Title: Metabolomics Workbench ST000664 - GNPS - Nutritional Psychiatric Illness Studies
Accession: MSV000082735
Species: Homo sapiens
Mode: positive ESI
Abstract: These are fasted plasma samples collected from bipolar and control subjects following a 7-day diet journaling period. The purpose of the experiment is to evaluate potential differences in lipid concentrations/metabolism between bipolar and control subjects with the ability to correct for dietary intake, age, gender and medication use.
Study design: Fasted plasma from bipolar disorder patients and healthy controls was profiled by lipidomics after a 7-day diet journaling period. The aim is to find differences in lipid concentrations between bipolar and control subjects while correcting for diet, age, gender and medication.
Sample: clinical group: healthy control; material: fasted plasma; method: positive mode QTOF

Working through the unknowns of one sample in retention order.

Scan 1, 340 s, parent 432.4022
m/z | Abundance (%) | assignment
57.0724 | 4 | 
71.0888 | 3 | 
238.0845 | 4 | 
305.3181 | 5 | 
323.3313 | 18 | C22H43O+
341.3395 | 6 | 
397.3667 | 100 | C25H49O3+
415.2673 | 3 | 
415.3776 | 51 | C25H51O4+
432.3992 | 17 | 
-> Tentatively the lipid MG 22:0 (C25H50O4, [M+NH4]+).

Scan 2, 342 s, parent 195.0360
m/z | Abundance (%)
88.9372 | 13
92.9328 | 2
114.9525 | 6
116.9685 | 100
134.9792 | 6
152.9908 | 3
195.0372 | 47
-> Likely inorganic or metal-containing ion.

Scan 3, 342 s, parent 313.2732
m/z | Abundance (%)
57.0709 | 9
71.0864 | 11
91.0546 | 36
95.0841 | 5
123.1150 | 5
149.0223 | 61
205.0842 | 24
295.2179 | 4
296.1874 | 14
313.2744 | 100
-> Small ions: 91.0546 C7H7+, 71.0864 C5H11+, 57.0709 C4H9+.

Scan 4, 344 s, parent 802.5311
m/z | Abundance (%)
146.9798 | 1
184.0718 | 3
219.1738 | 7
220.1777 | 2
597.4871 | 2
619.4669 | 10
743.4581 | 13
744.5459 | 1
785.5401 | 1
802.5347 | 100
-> Best ion formula, uncertain: C44H78NNaO8P+.

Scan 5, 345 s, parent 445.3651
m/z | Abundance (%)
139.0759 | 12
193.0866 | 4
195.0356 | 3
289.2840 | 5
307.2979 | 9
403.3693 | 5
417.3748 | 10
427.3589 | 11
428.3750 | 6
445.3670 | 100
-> Best ion formula, uncertain: C29H49O3+. This scan alone may not settle the call.

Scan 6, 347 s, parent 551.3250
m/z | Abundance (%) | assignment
195.0284 | 2 | 
327.0812 | 22 | C18H16O4P+
379.4191 | 3 | 
383.1394 | 30 | C22H24O4P+
413.3291 | 1 | 
439.2013 | 74 | C26H32O4P+
439.2869 | 2 | 
471.3565 | 1 | 
495.2647 | 42 | C30H40O4P+
551.3262 | 100 | C34H48O4P+ (precursor)
-> Tentatively bis(2,4-ditert-butylphenyl) phenyl phosphate, CC(C)(C)c1ccc(OP(=O)(Oc2ccccc2)Oc2ccc(C(C)(C)C)cc2C(C)(C)C)c(C(C)(C)C)c1 (C34H47O4P, [M+H]+).
Structure candidates for C34H47O4P [M+H]+, most likely first: bis(2,4-ditert-butylphenyl) phenyl phosphate, CC(C)(C)c1ccc(OP(=O)(Oc2ccccc2)Oc2ccc(C(C)(C)C)cc2C(C)(C)C)c(C(C)(C)C)c1, p=0.55; something else, p=0.45

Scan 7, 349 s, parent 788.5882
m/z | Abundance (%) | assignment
184.0728 | 14 | 
730.5354 | 100 | C40H77NO8P+
788.5850 | 27 | C42H83N3O8P+ (precursor)
-> Best ion formula, uncertain: C42H83N3O8P+.
Structure candidates for C42H82N3O8P [M+H]+, most likely first: CCCCCCCCCCCCCCCC(=O)OCC(COP(=O)([O-])OCC[N+](C)(C)C)OC(=O)CCCCCCCCCCCCC1(CCCC)N=N1, p=0.14; CCCCCCCCCCCCCCCCCC(=O)OCC(COP(=O)([O-])OCC[N+](C)(C)C)OC(=O)CCCCCCCCCCC1(CCCC)N=N1, p=0.05; CCCCCCCCCCCCCCCCCC(=O)OCC(COP(=O)([O-])OCC[N+](C)(C)C)OC(=O)CCCCC1(CCCCCCCCCC)N=N1, p=0.03; something else, p=0.78

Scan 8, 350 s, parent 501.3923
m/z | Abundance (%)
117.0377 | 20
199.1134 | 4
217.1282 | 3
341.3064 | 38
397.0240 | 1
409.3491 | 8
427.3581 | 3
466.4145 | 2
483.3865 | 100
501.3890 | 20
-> Mass differences fit H2O to 483.3865. Formula candidates: C32H53O4+ 0.83. The first would be C32H52O4 as [M+H]+. Assuming C32H53O4+: fragment formulas: 483.3865 C32H51O3+, 409.3491 C29H45O+, 341.3064 C21H41O3+, 199.1134 C14H15O+.

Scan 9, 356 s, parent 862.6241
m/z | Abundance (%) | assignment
264.2688 | 26 | C18H34N+
282.2799 | 3 | 
502.4966 | 13 | C34H64NO+
520.5084 | 96 | C34H66NO2+
538.5187 | 17 | C34H68NO3+
682.5574 | 6 | 
802.5451 | 2 | 
804.5532 | 19 | C42H78NO13+
844.6127 | 100 | C46H86NO12+
862.6236 | 82 | C46H88NO13+ (precursor)
-> Tentatively the lipid Hex2Cer 34:1;O2 (C46H87NO13, [M+H]+).

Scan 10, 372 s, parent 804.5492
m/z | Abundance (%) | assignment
146.9817 | 1 | C2H5NaO4P+
184.0737 | 1 | 
599.5027 | 2 | 
621.4848 | 13 | 
745.4770 | 15 | C41H71NaO8P+
746.5582 | 1 | 
801.9655 | 1 | 
804.5507 | 100 | C44H80NNaO8P+ (precursor)
-> Likely formula C44H80NO8P ([M+Na]+, ion C44H80NNaO8P+).

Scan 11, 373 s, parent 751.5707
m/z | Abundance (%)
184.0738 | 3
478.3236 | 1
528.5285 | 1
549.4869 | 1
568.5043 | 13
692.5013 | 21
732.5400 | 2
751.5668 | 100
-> Mass differences fit C3H9N to 692.5013. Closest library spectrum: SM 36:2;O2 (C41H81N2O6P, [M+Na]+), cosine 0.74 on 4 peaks; too weak to name it.

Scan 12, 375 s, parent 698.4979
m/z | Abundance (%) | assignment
119.0865 | 22 | C9H11+
413.3262 | 3 | 
547.3969 | 5 | C33H55O6+
561.3771 | 2 | 
681.4719 | 100 | C42H65O7+
698.5005 | 37 | C42H68NO7+ (precursor)
-> Best ion formula, uncertain: C42H68NO7+.
Structure candidates for C42H64O7 [M+NH4]+, most likely first: CCCCCCCCCCCCCCCCCC(=O)OCC(O)C1OC(c2ccc(C)c(C)c2)OC2COC(c3ccc(C)c(C)c3)OC21, p=0.14; something else, p=0.86

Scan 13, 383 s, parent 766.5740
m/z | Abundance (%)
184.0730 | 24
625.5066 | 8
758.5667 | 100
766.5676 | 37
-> Composition C44H81NO7P+; not identified further. Some main peaks are unassigned, so the spectrum may be mixed.

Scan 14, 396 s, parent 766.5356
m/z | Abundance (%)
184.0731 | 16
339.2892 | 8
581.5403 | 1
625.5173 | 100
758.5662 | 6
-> Composition C43H77NO8P+; not identified further.

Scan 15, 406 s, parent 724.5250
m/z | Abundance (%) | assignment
203.1793 | 5 | C15H23+
266.2848 | 5 | C18H36N+
269.2262 | 4 | C20H29+
279.2682 | 6 | C19H35O+
361.2738 | 100 | C23H37O3+
364.2614 | 62 | C18H39NO4P+
484.2817 | 10 | C25H43NO6P+
583.5076 | 38 | C39H67O3+
706.5151 | 5 | C41H73NO6P+
724.5244 | 98 | C41H75NO7P+ (precursor)
-> Tentatively the lipid PE O-36:5 (C41H74NO7P, [M+H]+).

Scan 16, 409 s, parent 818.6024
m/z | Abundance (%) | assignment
184.0733 | 18 | C5H15NO4P+
760.5826 | 100 | C46H81O6P+•
818.6102 | 45 | C48H85NO7P+ (precursor)
-> Tentatively the lipid PC O-40:7 (C48H84NO7P, [M+H]+).

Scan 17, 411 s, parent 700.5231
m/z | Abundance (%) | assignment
263.2362 | 1 | 
266.2835 | 2 | 
279.2696 | 3 | C19H35O+
337.2750 | 71 | C21H37O3+
364.2619 | 31 | 
438.2964 | 1 | 
460.2840 | 5 | C23H43NO6P+
559.5075 | 20 | C37H67O3+
682.5176 | 2 | 
700.5278 | 100 | C39H75NO7P+ (precursor)
-> Tentatively the lipid PE O-34:3 (C39H74NO7P, [M+H]+).

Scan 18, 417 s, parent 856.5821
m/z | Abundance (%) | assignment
184.0736 | 4 | 
651.5363 | 2 | 
673.5107 | 13 | 
797.5070 | 18 | C45H75NaO8P+
798.5969 | 28 | 
834.5996 | 2 | 
853.8563 | 1 | 
856.5807 | 100 | C48H84NNaO8P+ (precursor)
-> Composition C48H84NNaO8P+; not identified further. Likely class: Glycerophospholipids.

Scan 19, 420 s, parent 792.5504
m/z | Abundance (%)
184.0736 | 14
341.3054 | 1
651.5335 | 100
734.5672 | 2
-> Composition C45H79NO8P+; not identified further.

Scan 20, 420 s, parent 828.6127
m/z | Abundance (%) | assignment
184.0737 | 16 | C5H15NO4P+
770.6035 | 16 | C44H85NO7P+
810.6007 | 1 | C46H85NO8P+
811.5938 | 1 | 
828.6080 | 100 | C46H87NO9P+ (precursor)
-> Tentatively the lipid PC 38:3;O (C46H86NO9P, [M+H]+).

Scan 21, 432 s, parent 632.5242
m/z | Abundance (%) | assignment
264.2683 | 20 | C18H34N+
287.2371 | 11 | C20H31O+
311.2574 | 68 | C19H35O3+
335.2569 | 15 | C21H35O3+
337.2728 | 29 | C21H37O3+
339.2920 | 12 | C21H39O3+
455.3502 | 22 | 
597.4850 | 63 | C39H65O4+
615.4976 | 64 | C39H67O5+
632.5237 | 100 | C39H70NO5+ (precursor)
-> Composition C39H70NO5+; not identified further. This scan alone may not settle the call.

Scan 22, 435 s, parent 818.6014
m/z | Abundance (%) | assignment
184.0731 | 20 | C5H15NO4P+
633.5795 | 1 | 
635.5366 | 1 | 
759.5289 | 5 | C45H76O7P+
760.5830 | 70 | C46H81O6P+•
818.6044 | 100 | C48H85NO7P+ (precursor)
-> Likely the lipid PC O-40:7 (C48H84NO7P, [M+H]+).

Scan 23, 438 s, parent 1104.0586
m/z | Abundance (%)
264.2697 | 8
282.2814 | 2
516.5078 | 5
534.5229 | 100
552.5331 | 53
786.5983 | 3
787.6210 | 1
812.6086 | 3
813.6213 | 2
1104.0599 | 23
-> Best ion formula, uncertain: C70H139N2O6+. Some main peaks are unassigned, so the spectrum may be mixed.

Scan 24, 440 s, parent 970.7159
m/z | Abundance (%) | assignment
262.2527 | 5 | C18H32N+
264.2684 | 10 | C18H34N+
610.5919 | 14 | C42H76NO+
628.6011 | 84 | 
646.6113 | 16 | C42H80NO3+
776.6079 | 5 | C46H82NO8+
812.6135 | 9 | C42H86NO13+
910.5840 | 5 | 
952.6998 | 100 | 
970.7164 | 77 | C54H100NO13+ (precursor)
-> Composition C54H100NO13+; not identified further.

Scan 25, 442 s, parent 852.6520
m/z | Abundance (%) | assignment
184.0731 | 14 | C5H15NO4P+
753.5659 | 1 | 
790.5058 | 2 | 
792.5129 | 3 | 
794.6021 | 100 | C46H85NO7P+
852.6444 | 33 | C49H91NO8P+ (precursor)
-> Best ion formula, uncertain: C49H91NO8P+. This scan alone may not settle the call.

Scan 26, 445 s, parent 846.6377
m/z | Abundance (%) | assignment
184.0733 | 20 | C5H15NO4P+
787.6061 | 3 | 
788.6134 | 100 | C48H85O6P+•
846.6407 | 72 | C50H89NO7P+ (precursor)
-> Tentatively the lipid PC O-42:7 (C50H88NO7P, [M+H]+). This scan alone may not settle the call.

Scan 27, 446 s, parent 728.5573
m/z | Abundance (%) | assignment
294.3161 | 4 | 
307.3000 | 5 | C21H39O+
337.2747 | 97 | C21H37O3+
339.2886 | 6 | C21H39O3+
390.2776 | 3 | 
392.2930 | 53 | 
460.2822 | 8 | C23H43NO6P+
587.5385 | 32 | C39H71O3+
710.5468 | 4 | 
728.5560 | 100 | C41H79NO7P+ (precursor)
-> Tentatively the lipid PE O-36:3 (C41H78NO7P, [M+H]+).

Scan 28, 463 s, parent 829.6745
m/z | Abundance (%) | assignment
184.0727 | 15 | C5H15NO4P+
631.6217 | 2 | C46H79+
648.6235 | 2 | 
649.6320 | 14 | C46H81O+
666.6323 | 4 | 
667.6363 | 31 | 
771.6086 | 11 | C43H84N2O7P+
810.5911 | 2 | 
811.6928 | 1 | 
829.6788 | 100 | C47H94N2O7P+ (precursor)
-> Tentatively the lipid SM 42:2;O3 (C47H93N2O7P, [M+H]+).

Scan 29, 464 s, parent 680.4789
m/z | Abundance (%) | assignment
439.2017 | 5 | C26H32O4P+
495.2649 | 21 | C30H40O4P+
551.3266 | 25 | C34H48O4P+
607.3899 | 32 | C38H56O4P+
663.4505 | 100 | C42H64O4P+
680.4771 | 11 | C42H67NO4P+ (precursor)
-> [M+NH4]+ of C42H63O4P, probably Tris(2,4-di-tert-butylphenyl)phosphate, CC(C)(C)c1ccc(OP(=O)(Oc2ccc(C(C)(C)C)cc2C(C)(C)C)Oc2ccc(C(C)(C)C)cc2C(C)(C)C)c(C(C)(C)C)c1.
Structure candidates for C42H63O4P [M+NH4]+, most likely first: Tris(2,4-di-tert-butylphenyl)phosphate, CC(C)(C)c1ccc(OP(=O)(Oc2ccc(C(C)(C)C)cc2C(C)(C)C)Oc2ccc(C(C)(C)C)cc2C(C)(C)C)c(C(C)(C)C)c1, p=0.73; tris(3,5-ditert-butylphenyl) phosphate, CC(C)(C)c1cc(OP(=O)(Oc2cc(C(C)(C)C)cc(C(C)(C)C)c2)Oc2cc(C(C)(C)C)cc(C(C)(C)C)c2)cc(C(C)(C)C)c1, p=0.04; something else, p=0.23

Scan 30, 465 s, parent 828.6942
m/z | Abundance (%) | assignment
184.0728 | 24 | C9H12O4+•
630.6092 | 6 | 
645.4862 | 4 | 
648.6276 | 47 | C42H82NO3+
666.6381 | 100 | C42H84NO4+
768.5176 | 9 | 
769.4778 | 5 | 
770.6026 | 70 | 
810.6748 | 17 | 
821.6483 | 5 | 
-> Tentatively the lipid HexCer 42:1;O3 (C48H93NO9, [M+H]+).

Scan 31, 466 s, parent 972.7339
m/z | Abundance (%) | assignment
264.2693 | 14 | C18H34N+
612.6066 | 13 | 
630.6156 | 79 | C42H80NO2+
648.6287 | 17 | C42H82NO3+
778.6279 | 2 | 
792.6611 | 4 | C44H90NO10+
810.6063 | 1 | 
912.5734 | 3 | 
954.7248 | 100 | C54H100NO12+
972.7313 | 98 | C54H102NO13+ (precursor)
-> Tentatively the lipid Hex2Cer 42:2;O2 (C54H101NO13, [M+H]+).

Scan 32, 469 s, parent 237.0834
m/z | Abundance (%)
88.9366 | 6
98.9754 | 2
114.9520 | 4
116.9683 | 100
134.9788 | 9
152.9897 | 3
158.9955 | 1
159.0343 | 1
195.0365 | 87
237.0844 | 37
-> Probably not a sample metabolite as such: calcium adduct ion, CaC8H21O3S+.

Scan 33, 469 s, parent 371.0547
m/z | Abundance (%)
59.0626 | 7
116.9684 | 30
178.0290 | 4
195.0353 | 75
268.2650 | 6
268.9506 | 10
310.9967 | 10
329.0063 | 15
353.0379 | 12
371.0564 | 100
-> Likely metal adduct ion. This scan alone may not settle the call.

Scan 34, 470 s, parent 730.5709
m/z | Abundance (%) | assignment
265.2515 | 1 | 
294.3164 | 2 | 
307.2997 | 2 | C21H39O+
339.2885 | 46 | C21H39O3+
367.3161 | 1 | 
392.2906 | 24 | C20H43NO4P+
462.2975 | 3 | C23H45NO6P+
589.5528 | 13 | C39H73O3+
712.5604 | 2 | C41H79NO6P+
730.5709 | 100 | C41H81NO7P+ (precursor)
-> Tentatively the lipid PE O-36:2 (C41H80NO7P, [M+H]+).
